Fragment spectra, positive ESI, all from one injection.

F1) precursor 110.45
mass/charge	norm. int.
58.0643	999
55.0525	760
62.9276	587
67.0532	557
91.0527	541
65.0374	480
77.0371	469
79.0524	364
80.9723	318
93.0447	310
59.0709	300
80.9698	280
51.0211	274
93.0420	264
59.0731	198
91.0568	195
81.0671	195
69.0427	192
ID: Not annotated. It comes off at 1408 s.

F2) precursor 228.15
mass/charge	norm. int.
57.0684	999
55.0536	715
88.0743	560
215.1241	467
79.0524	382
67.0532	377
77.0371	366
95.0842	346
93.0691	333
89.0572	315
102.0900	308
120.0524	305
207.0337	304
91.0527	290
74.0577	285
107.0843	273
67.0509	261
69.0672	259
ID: Unknown. It comes off at 1407 s.

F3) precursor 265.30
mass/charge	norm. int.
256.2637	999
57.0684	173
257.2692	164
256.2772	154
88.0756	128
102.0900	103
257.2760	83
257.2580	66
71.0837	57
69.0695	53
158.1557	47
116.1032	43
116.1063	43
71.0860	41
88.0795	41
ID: No annotation. It comes off at 1406 s.

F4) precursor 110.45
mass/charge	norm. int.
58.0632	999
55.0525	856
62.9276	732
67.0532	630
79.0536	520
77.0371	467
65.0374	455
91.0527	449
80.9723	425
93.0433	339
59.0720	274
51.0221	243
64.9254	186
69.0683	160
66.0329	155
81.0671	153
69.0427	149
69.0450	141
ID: Not annotated. It comes off at 1406 s.

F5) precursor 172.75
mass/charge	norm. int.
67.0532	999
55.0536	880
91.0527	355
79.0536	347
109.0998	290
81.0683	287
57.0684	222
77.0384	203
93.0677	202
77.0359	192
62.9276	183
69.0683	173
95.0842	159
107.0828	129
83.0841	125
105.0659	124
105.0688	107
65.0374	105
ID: Unknown. It comes off at 1407 s.

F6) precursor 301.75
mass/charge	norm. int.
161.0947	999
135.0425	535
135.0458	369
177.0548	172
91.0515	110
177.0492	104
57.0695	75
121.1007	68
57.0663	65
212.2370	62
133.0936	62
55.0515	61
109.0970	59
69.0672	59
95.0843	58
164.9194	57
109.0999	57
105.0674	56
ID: Low-mass fragments fit 57.0695 C4H9+. It comes off at 1406 s.

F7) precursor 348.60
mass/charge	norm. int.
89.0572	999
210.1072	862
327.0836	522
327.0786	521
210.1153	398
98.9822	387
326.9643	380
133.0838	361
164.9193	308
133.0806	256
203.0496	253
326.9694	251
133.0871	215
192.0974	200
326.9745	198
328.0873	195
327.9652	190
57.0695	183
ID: Low-mass fragments fit 57.0695 C4H9+. It comes off at 1406 s.

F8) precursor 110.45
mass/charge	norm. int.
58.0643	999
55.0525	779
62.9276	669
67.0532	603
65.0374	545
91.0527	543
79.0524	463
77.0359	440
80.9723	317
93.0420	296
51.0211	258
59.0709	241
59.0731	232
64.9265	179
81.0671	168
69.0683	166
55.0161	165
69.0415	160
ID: Unknown. It comes off at 1408 s.

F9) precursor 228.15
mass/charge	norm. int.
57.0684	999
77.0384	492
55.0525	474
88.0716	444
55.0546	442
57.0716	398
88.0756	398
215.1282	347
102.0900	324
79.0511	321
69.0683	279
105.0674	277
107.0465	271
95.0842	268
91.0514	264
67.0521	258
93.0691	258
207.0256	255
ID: Low-mass fragments fit 77.0384 C6H5+, 55.0546 C4H7+. It comes off at 1408 s.

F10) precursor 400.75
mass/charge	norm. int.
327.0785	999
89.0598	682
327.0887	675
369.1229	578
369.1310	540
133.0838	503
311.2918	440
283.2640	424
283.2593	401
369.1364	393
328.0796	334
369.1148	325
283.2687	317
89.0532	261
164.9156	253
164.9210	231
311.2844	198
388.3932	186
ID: Low-mass fragments fit 89.0598 C4H9O2+. Possible markers: 89.0598 (polyethylene glycol unit). It comes off at 1408 s.

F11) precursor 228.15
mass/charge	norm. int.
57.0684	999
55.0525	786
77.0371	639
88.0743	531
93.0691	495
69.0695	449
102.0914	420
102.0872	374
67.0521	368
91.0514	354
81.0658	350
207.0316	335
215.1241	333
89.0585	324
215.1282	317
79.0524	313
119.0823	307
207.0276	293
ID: Low-mass fragments fit 69.0695 C5H9+. It comes off at 1408 s.

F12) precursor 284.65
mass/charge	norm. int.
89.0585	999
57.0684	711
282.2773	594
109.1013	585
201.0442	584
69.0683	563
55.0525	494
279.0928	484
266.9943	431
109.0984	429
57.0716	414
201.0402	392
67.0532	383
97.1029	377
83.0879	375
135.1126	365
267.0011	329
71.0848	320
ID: No confident match or formula. It comes off at 1407 s.

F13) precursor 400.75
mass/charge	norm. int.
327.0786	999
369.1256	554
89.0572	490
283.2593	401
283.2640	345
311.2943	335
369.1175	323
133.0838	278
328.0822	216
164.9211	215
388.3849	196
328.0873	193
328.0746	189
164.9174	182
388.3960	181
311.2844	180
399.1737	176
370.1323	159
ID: No annotation. It comes off at 1407 s.

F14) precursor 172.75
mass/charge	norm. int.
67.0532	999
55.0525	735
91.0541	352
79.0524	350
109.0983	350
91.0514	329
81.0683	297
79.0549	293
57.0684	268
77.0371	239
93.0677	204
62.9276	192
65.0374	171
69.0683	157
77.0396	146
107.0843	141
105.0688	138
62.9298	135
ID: Unassigned. It comes off at 1408 s.

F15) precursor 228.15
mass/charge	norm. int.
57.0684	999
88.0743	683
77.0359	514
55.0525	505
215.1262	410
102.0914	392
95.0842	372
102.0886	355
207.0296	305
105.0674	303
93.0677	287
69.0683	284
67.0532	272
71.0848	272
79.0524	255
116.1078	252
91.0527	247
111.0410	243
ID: No annotation. It comes off at 1406 s.

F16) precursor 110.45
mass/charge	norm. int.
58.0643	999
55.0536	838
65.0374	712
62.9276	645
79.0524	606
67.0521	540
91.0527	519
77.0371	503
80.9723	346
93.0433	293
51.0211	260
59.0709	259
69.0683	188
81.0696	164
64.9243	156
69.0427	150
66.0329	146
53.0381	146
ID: Not annotated. It comes off at 1407 s.

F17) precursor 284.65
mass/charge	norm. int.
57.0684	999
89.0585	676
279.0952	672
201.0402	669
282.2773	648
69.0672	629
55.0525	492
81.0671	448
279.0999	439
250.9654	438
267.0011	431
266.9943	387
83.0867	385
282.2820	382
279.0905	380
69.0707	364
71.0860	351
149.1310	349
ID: Low-mass fragments fit 71.0860 C5H11+. It comes off at 1406 s.

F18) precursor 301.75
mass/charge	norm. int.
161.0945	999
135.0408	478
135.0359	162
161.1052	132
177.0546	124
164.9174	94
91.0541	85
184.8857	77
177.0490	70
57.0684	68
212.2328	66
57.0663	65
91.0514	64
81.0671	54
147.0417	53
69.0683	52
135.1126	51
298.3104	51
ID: Low-mass fragments fit 91.0541 C7H7+. It comes off at 1408 s.

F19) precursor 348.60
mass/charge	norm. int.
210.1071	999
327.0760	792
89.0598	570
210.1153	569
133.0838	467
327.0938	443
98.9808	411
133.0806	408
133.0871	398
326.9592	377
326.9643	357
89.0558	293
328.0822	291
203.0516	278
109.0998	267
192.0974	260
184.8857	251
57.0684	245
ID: Low-mass fragments fit 89.0598 C4H9O2+. Possible markers: 89.0598 (polyethylene glycol unit). It comes off at 1408 s.

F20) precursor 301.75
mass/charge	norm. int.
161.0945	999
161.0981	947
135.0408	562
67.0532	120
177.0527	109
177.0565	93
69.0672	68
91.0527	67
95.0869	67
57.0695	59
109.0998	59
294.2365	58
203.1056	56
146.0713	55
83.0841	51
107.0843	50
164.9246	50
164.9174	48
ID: Low-mass fragments fit 57.0695 C4H9+. It comes off at 1408 s.

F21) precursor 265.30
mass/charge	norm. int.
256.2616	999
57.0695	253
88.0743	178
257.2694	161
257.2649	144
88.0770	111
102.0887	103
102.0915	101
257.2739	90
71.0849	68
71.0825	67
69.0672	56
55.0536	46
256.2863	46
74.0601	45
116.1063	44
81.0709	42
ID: Low-mass fragments fit 57.0695 C4H9+. It comes off at 1406 s.

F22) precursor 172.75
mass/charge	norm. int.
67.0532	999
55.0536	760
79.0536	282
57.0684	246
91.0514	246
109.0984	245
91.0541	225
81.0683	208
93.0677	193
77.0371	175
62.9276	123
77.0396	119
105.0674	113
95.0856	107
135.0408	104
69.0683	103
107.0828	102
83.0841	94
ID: Not annotated. It comes off at 1406 s.

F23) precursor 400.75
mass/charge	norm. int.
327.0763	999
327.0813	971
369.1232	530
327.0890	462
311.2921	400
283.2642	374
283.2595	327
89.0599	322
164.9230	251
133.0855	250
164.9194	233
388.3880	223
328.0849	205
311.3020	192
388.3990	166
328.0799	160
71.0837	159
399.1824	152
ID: Low-mass fragments fit 89.0599 C4H9O2+. Possible markers: 89.0599 (polyethylene glycol unit). It comes off at 1406 s.

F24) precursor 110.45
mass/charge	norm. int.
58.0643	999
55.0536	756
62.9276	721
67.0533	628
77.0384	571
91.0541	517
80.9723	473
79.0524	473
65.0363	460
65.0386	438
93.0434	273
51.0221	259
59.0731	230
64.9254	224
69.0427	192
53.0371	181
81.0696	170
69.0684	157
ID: Unknown. It comes off at 1409 s.

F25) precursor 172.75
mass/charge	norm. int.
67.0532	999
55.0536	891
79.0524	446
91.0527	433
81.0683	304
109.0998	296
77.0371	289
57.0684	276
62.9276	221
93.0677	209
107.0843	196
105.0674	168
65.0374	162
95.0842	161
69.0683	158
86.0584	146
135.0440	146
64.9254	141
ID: Unassigned. It comes off at 1408 s.

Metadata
Source given for the study: Water
Study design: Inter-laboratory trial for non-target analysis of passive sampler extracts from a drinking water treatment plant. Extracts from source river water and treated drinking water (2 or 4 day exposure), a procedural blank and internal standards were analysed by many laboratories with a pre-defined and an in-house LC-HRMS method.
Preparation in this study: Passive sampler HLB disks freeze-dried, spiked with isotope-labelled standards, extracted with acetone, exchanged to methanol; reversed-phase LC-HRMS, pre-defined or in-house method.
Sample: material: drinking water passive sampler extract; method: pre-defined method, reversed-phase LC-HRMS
